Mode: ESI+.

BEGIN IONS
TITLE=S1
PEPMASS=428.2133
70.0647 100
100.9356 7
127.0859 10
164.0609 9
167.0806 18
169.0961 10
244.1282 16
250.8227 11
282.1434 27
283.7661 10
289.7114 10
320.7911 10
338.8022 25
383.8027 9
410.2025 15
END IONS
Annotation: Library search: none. No formula scored well. Precursor loses H2O to 410.2025. Eluted at 404 s. Energy setting: 35.

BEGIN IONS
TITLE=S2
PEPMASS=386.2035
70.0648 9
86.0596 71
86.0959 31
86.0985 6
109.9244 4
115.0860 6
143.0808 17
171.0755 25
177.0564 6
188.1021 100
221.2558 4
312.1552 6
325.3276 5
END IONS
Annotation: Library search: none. No formula scored well. Eluted at 397 s. Energy setting: 35.

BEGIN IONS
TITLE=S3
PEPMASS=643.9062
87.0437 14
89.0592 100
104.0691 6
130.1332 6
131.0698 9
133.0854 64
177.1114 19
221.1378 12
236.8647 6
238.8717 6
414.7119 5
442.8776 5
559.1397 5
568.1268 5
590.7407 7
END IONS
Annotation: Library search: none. No formula scored well. The spectrum may be mixed. Eluted at 387 s. Energy setting: 35.

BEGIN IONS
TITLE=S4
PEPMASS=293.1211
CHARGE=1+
98.0308 4
101.0594 6 C5H9O2+
107.1166 5
118.9651 5
122.0234 5 C6H4NO2+
168.9700 5
190.7747 4
248.0990 12 C10H15N3NaO3+
276.0944 5 C11H15N3NaO4+
293.1210 100 C11H18N4NaO4+ precursor
END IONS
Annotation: Likely formula C11H18N4O4 ([M+Na]+, ion C11H18N4NaO4+). Likely class: Carboxylic acids and derivatives. This ion alone may not settle the call. Confidence 0.76. Eluted at 373 s. Energy setting: 35.

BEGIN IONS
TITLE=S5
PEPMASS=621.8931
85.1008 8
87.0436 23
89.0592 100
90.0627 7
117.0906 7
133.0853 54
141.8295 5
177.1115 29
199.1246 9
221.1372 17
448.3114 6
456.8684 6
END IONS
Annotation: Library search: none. No formula scored well. The spectrum may be mixed. Eluted at 380 s. Energy setting: 35.

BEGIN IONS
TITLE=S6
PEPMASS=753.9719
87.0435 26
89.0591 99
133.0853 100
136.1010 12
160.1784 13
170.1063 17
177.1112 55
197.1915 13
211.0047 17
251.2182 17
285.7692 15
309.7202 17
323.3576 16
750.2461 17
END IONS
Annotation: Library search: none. No formula scored well. The spectrum may be mixed. Eluted at 378 s. Energy setting: 35.

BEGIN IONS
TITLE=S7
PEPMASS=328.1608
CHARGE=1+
70.0647 100 C4H8N+
75.0256 3
89.0592 5 C4H9O2+
93.0361 8
98.9837 4
141.1012 3
148.1458 3
155.0808 17 C7H11N2O2+
183.0757 59 C8H11N2O3+
194.1530 2
226.1174 10 C10H16N3O3+
254.1126 31 C11H16N3O4+
311.1352 3
END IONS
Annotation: Likely formula C13H21N5O5 ([M+H]+, ion C13H22N5O5+). Confidence 0.80. Eluted at 387 s. Energy setting: 35.
Candidates for C13H21N5O5 [M+H]+, with the chance of each: CC(NC(=O)C1CCCN1C(=O)CNC=O)C(=O)NCC(N)=O (in silico): 0.19; other: 0.81

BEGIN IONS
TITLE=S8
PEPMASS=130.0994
60.0553 6
70.0648 100 C4H8N+
71.0488 12 C4H7O+
112.0864 7 C5H10N3+
130.0969 9 C5H12N3O+ precursor
END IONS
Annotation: Likely formula C5H11N3O ([M+H]+, ion C5H12N3O+). Confidence 0.85. Eluted at 372 s. Energy setting: 35.

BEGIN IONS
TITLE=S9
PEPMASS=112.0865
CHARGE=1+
70.0647 100 C4H8N+
END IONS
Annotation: Likely formula C5H9N3 ([M+H]+, ion C5H10N3+). Confidence 0.87. Eluted at 376 s. Energy setting: 35.
Candidates for C5H9N3 [M+H]+, with the chance of each: 2,5-dihydropyrrole-1-carboximidamide, N=C(N)N1CC=CC1: 0.30; pyrrolidin-2-ylcyanamide, N#CNC1CCCN1: 0.17; other: 0.53

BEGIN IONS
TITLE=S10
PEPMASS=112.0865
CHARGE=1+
70.0647 100 C4H8N+
END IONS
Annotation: Likely formula C5H9N3 ([M+H]+, ion C5H10N3+). Confidence 0.87. Eluted at 373 s. Energy setting: 35.
Candidates for C5H9N3 [M+H]+, with the chance of each: 2,5-dihydropyrrole-1-carboximidamide, N=C(N)N1CC=CC1: 0.30; pyrrolidin-2-ylcyanamide, N#CNC1CCCN1: 0.17; other: 0.53

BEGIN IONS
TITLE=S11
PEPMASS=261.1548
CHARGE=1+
68.0491 12 C4H6N+
86.0596 22 C4H8NO+
114.0544 100 C5H8NO2+
142.0493 72 C6H8NO3+
162.9366 3
169.9329 3
171.0757 38 C7H11N2O3+
188.1020 4
198.0867 13 C8H12N3O3+
199.0706 62
216.0972 19 C8H14N3O4+
END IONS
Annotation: Tentative composition C10H21N4O4+. Confidence 0.88. Eluted at 401 s. Energy setting: 35.

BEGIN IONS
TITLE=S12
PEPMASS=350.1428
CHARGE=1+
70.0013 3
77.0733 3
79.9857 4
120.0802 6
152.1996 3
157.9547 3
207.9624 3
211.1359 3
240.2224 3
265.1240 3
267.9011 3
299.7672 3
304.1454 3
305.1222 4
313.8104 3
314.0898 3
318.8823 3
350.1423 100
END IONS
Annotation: Tentative composition C13H21N5NaO5+. This ion alone may not settle the call. Eluted at 388 s. Energy setting: 35.

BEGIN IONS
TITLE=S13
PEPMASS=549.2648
73.0279 10 C3H5O2+
73.0644 6 C4H9O+
85.1008 8 C6H13+
87.0436 9 C4H7O2+
89.0592 52 C4H9O2+
133.0853 24 C6H13O3+
136.0751 100 C8H10NO+
177.1115 13 C8H17O4+
197.1277 8 C10H17N2O2+
223.1068 21 C11H15N2O3+
225.1221 6 C11H17N2O3+
238.1177 7 C11H16N3O3+
312.1542 8 C14H22N3O5+
429.2121 19 C22H29N4O5+
447.2229 13
457.2085 8
475.2163 9 C23H31N4O7+
532.2396 7
END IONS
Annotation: Likely formula C25H33N5O8 ([M+NH4]+, ion C25H37N6O8+). Confidence 0.70. The spectrum may be mixed. Eluted at 383 s. Energy setting: 35.

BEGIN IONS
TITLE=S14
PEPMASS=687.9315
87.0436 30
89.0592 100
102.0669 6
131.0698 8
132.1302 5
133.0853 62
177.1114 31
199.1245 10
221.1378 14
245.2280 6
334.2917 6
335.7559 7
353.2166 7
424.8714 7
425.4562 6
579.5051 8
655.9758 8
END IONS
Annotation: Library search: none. No formula scored well. The spectrum may be mixed. Eluted at 395 s. Energy setting: 35.

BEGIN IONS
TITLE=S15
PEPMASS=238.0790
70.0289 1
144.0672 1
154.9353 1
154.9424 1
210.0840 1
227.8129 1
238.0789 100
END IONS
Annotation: Ion formula C8H13N3NaO4+; adduct and structure open. This ion alone may not settle the call. Eluted at 399 s. Energy setting: 35.

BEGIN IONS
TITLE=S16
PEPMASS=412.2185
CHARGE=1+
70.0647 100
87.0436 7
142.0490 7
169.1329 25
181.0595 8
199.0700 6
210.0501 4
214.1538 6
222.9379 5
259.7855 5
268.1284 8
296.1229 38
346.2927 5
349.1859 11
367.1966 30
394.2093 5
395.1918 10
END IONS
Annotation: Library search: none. No formula scored well. Precursor loses CH3NO to 367.1966. Eluted at 383 s. Energy setting: 35.

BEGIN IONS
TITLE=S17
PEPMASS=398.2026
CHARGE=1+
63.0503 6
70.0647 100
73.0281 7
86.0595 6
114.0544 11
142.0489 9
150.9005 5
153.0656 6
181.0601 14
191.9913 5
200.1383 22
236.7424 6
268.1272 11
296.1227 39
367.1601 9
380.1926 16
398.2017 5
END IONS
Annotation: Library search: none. No formula scored well. Precursor loses H2O to 380.1926. Eluted at 406 s. Energy setting: 35.

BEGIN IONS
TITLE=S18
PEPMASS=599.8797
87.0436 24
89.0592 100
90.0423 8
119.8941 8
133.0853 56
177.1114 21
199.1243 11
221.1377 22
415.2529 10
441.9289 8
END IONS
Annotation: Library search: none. No formula scored well. The spectrum may be mixed. Eluted at 381 s. Energy setting: 35.

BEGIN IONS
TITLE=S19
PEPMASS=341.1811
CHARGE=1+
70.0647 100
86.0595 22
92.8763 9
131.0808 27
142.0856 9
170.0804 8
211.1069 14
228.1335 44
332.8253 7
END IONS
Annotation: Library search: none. Formula candidates: C15H25N4O5+ (87% of fragment height). Top candidate: [M+H]+ of C15H24N4O5. Under C15H25N4O5+: peaks explained: 228.1335 C10H18N3O3+, 211.1069 C10H15N2O3+, 170.0804 C8H12NO3+, 142.0856 C7H12NO2+, 131.0808 C5H11N2O2+, 86.0595 C4H8NO+, 70.0647 C4H8N+. Eluted at 397 s. Energy setting: 35.

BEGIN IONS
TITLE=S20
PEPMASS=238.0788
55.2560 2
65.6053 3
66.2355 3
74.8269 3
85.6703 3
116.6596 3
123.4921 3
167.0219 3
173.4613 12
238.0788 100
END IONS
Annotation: Ion formula C8H13N3NaO4+; adduct and structure open. This ion alone may not settle the call. Eluted at 396 s. Energy setting: 35.

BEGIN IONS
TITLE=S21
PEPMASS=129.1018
68.0491 4
70.0647 100 C4H8N+
129.1017 12 C6H13N2O+ precursor
END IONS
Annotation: Likely formula C6H12N2O ([M+H]+, ion C6H13N2O+). Confidence 0.86. Eluted at 384 s. Energy setting: 35.

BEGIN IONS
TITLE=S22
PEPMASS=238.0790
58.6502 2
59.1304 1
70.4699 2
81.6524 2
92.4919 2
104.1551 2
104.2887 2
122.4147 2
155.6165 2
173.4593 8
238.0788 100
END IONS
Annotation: Ion formula C8H13N3NaO4+; adduct and structure open. This ion alone may not settle the call. Eluted at 403 s. Energy setting: 35.

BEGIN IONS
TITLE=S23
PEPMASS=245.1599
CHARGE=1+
59.0290 3
61.0127 3
72.9880 3
74.9043 3
85.0392 100 C3H5N2O+
86.0960 5 C5H12N+
139.1301 3
176.2205 3
END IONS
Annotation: Tentative composition C10H21N4O3+. Confidence 0.70. Eluted at 406 s. Energy setting: 35.

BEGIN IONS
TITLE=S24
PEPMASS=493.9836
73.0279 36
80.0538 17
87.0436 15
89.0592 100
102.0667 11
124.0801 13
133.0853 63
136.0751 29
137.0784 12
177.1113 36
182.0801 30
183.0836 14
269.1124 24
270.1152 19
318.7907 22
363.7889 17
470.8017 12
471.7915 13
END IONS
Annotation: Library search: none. No formula scored well. The spectrum may be mixed. Eluted at 389 s. Energy setting: 35.

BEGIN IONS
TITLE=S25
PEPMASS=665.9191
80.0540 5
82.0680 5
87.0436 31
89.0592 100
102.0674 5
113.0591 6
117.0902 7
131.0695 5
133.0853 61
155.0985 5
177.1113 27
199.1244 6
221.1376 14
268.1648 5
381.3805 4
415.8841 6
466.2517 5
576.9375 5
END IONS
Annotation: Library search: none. No formula scored well. The spectrum may be mixed. Eluted at 381 s. Energy setting: 35.

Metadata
Organism: Homo sapiens
MS platform: Obitrap ID-X Tribrid
Decomposition stage: Skeletonised
Clinical group: deceased body donor
Time: 834 days post-mortem
Method: HILIC, positive ESI, metabolomics
Material: tibial bone
Project: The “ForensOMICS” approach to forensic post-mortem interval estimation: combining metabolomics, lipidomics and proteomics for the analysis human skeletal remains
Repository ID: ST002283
